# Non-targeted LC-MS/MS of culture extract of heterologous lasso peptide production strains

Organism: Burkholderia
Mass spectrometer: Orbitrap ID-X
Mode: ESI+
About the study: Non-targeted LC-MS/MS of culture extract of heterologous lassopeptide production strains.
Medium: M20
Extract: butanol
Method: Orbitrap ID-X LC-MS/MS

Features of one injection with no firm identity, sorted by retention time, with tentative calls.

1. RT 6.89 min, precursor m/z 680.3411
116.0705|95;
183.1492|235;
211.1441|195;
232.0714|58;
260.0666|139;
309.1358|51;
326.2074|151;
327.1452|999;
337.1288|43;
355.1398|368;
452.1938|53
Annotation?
Tentative composition C34H46N7O8+.
Annotated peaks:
  116.0705: C5H10NO2+
  183.1492: C10H19N2O+
  211.1441: C11H19N2O2+
  232.0714: C11H10N3O3+
  260.0666: C12H10N3O4+
  452.1938: C23H26N5O5+

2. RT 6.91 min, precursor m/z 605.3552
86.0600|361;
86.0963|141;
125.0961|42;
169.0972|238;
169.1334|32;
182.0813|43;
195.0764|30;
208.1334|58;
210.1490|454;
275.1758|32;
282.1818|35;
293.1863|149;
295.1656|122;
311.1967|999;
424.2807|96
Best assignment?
Tentative composition C31H49N4O8+.
Annotated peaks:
  86.0600: C4H8NO+
  86.0963: C5H12N+
  125.0961: C8H13O+
  169.0972: C8H13N2O2+
  182.0813: C9H12NO3+
  208.1334: C12H18NO2+
  210.1490: C12H20NO2+
  293.1863: C16H25N2O3+
  295.1656: C15H23N2O4+
  311.1967: C16H27N2O4+
  424.2807: C22H38N3O5+

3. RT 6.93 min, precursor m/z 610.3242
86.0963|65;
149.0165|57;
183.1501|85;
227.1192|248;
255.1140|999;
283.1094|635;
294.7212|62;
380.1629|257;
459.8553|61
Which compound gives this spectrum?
Tentative composition C32H44N5O7+.
Annotated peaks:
  86.0963: C5H12N+
  183.1501: C10H19N2O+
  255.1140: C15H15N2O2+
  283.1094: C19H13N3+•
  380.1629: C23H24O5+•

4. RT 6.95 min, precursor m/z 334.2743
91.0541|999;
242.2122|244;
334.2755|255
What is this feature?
C21H36NO2+; most likely C21H36NO2 as [M]+. No structure assigned.
Annotated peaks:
  91.0541: C7H7+
  242.2122: C14H28NO2+ (loss of C7H8)
  334.2755: C21H36NO2+ precursor
Possible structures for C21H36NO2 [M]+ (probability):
  0.23 C[N+](C)(CCCCCCCCCCCC(=O)O)Cc1ccccc1 (in silico)
  0.77 other

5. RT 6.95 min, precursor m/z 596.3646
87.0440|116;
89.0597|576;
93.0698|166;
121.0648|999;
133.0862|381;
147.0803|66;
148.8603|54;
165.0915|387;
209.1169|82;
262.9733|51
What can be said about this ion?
Likely OCCOCCOCCOCCOCCOCCOCCOCCOCCOCCOCCOc1ccccc1 (C28H50O12, [M+NH4]+). Likely class: Phenol ethers.
Annotated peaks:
  87.0440: C4H7O2+
  89.0597: C4H9O2+ (*CCOCCO)
  93.0698: C7H9+
  121.0648: C8H9O+ (*CCOc1ccccc1)
  133.0862: C6H13O3+ (*CCOCCOCCO)
  147.0803: C10H11O+
  165.0915: C10H13O2+ (*CCOCCOc1ccccc1)
  209.1169: C12H17O3+ (*CCOCCOCCOc1ccccc1)
Possible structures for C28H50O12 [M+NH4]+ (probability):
  0.76 OCCOCCOCCOCCOCCOCCOCCOCCOCCOCCOCCOc1ccccc1
  0.24 other

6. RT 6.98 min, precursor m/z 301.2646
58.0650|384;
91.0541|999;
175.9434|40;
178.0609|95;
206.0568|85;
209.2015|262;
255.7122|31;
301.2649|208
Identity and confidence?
C20H33N2+; most likely C20H33N2 as [M]+. No structure assigned.
Annotated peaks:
  58.0650: C3H8N+
  91.0541: C7H7+
  209.2015: C13H25N2+ (loss of C7H8)
  301.2649: C20H33N2+ precursor
Possible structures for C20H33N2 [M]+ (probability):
  0.23 C[N+](C)(CCCCCCCCCCC#N)Cc1ccccc1 (in silico)
  0.77 other

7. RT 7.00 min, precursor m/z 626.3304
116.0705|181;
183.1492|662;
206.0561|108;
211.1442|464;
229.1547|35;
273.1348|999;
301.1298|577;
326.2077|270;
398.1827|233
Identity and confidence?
C31H44N7O7+; most likely C31H43N7O7 as [M+H]+. No structure assigned.
Annotated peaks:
  116.0705: C5H10NO2+
  183.1492: C10H19N2O+
  206.0561: C9H8N3O3+
  211.1442: C11H19N2O2+
  273.1348: C14H17N4O2+
  301.1298: C15H17N4O3+
  398.1827: C20H24N5O4+

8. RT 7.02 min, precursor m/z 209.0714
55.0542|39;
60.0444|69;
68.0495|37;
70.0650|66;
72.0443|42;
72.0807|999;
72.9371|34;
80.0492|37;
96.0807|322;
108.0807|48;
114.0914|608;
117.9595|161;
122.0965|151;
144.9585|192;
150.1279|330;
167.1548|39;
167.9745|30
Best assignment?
Tentative composition C13H9N2O+. Possibly formed in the source. Some main peaks are unassigned, so the spectrum may be mixed.

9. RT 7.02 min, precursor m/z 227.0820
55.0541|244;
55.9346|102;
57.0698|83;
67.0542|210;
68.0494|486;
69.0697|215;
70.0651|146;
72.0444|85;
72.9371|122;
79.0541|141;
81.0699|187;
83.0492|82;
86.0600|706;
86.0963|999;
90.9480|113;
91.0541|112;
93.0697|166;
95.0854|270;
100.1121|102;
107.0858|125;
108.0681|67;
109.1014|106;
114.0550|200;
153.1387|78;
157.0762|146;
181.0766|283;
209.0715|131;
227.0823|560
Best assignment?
Composition C13H11N2O2+; not identified further. This scan alone may not settle the call.

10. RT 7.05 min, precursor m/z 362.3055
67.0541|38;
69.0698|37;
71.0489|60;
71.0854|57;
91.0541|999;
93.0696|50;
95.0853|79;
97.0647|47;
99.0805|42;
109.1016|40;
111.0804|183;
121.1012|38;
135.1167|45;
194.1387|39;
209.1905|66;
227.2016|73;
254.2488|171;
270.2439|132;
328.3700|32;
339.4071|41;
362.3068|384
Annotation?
C23H40NO2+; most likely C23H40NO2 as [M]+. No structure assigned. Likely class: Benzene and substituted derivatives.
Annotated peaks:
  71.0489: C4H7O+
  71.0854: C5H11+
  91.0541: C7H7+
  93.0696: C7H9+
  95.0853: C7H11+
  97.0647: C6H9O+
  99.0805: C6H11O+
  109.1016: C8H13+
  111.0804: C7H11O+
  135.1167: C10H15+
  209.1905: C14H25O+
  227.2016: C14H27O2+
  254.2488: C16H32NO+
  270.2439: C16H32NO2+ (loss of C7H8)
  362.3068: C23H40NO2+ precursor

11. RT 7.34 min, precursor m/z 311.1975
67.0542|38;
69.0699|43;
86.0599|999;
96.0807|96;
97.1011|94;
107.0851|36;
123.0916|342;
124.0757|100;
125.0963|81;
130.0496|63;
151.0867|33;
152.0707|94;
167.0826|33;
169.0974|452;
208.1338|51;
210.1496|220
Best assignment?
Tentative composition C16H27N2O4+. Likely class: Carboxylic acids and derivatives.
Annotated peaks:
  69.0699: C5H9+
  86.0599: C4H8NO+
  96.0807: C6H10N+
  97.1011: C7H13+
  123.0916: C7H11N2+
  124.0757: C7H10NO+
  130.0496: C5H8NO3+
  152.0707: C8H10NO2+
  169.0974: C8H13N2O2+
  208.1338: C12H18NO2+
  210.1496: C12H20NO2+

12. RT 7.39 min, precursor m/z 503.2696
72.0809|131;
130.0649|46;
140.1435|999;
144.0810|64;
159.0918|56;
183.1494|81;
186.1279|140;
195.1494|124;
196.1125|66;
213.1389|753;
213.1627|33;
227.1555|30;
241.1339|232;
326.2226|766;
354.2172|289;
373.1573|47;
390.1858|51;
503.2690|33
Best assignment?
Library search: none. Candidate ion formulas, none certain: C26H39N4O4S+ (93% of fragment height). By mass alone: 159.0918 C10H11N2+, 144.0810 C10H10N+, 140.1435 C9H18N+, 72.0809 C4H10N+.

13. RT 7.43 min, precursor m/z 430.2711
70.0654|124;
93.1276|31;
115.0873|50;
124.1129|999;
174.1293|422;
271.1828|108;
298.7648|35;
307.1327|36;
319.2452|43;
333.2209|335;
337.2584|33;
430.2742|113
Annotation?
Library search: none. No formula scored well. By mass alone: 115.0873 C5H11N2O+, 70.0654 C4H8N+.

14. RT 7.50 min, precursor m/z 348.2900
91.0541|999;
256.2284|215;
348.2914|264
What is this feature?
C22H38NO2+; most likely C22H38NO2 as [M]+. No structure assigned.
Annotated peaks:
  91.0541: C7H7+
  256.2284: C15H30NO2+ (loss of C7H8)
  348.2914: C22H38NO2+ precursor
Possible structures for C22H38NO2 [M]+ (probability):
  0.14 C[N+](C)(CCCCCCCCCCCCC(=O)O)Cc1ccccc1 (in silico)
  0.86 other

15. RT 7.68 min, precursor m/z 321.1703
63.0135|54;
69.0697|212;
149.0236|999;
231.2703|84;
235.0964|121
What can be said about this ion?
C18H25O5+; most likely C18H24O5 as [M+H]+. No structure assigned.
Annotated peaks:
  69.0697: C5H9+
  149.0236: C8H5O3+
  235.0964: C13H15O4+ (loss of C5H10O)
